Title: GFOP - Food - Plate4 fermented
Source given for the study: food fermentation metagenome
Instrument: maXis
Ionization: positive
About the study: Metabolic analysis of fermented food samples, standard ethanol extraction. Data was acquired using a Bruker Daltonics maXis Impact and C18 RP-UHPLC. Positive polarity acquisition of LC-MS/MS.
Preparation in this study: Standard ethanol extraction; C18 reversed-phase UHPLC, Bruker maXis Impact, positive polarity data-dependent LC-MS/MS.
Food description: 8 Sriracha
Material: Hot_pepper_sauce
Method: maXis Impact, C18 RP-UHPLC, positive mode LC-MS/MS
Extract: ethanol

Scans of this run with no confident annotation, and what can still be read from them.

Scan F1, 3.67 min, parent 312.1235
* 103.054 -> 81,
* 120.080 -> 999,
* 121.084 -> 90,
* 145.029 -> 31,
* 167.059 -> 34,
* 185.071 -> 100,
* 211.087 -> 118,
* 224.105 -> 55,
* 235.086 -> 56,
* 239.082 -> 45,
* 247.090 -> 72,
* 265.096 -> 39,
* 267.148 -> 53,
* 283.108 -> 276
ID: Small ions: 120.080 C8H10N+, 103.054 C8H7+. No confident formula. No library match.

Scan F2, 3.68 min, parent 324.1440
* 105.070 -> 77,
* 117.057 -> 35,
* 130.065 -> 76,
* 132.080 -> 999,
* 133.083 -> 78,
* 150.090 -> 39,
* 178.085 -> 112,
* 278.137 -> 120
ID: Likely formula C16H21NO6 ([M+H]+, ion C16H22NO6+). Class: Carboxylic acids and derivatives.
Peaks: 178.085 = C10H12NO2+ (loss of C6H10O4); 132.080 = C9H10N+ (loss of C7H12O6); 130.065 = C9H8N+ (loss of C7H14O6); 105.070 = C8H9+

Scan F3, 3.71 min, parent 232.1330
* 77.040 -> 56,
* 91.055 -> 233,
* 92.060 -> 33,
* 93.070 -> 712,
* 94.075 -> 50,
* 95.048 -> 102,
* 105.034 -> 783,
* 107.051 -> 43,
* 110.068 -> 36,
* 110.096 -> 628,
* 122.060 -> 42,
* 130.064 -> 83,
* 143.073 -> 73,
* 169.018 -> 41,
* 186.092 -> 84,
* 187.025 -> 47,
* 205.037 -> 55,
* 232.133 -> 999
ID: [M+H]+ of C14H17NO2; best candidate, uncertain: [(1R,5S)-8-azabicyclo[3.2.1]octan-3-yl] benzoate, O=C(OC1CC2CCC(C1)N2)c1ccccc1.
Peaks: 232.133 = precursor; 130.064 = C9H8N+ (loss of C5H10O2); 122.060 = C7H8NO+ (loss of C7H10O); 110.096 = C7H12N+ (loss of C7H6O2); 105.034 = C7H5O+ (loss of C7H13NO); 95.048 = C6H7O+ (loss of C8H11NO); 93.070 = C7H9+ (loss of C7H9NO2); 91.055 = C7H7+ (loss of C7H11NO2)
Ranked candidates for C14H17NO2 [M+H]+: [(1R,5S)-8-azabicyclo[3.2.1]octan-3-yl] benzoate, O=C(OC1CC2CCC(C1)N2)c1ccccc1 0.68; none of these 0.32
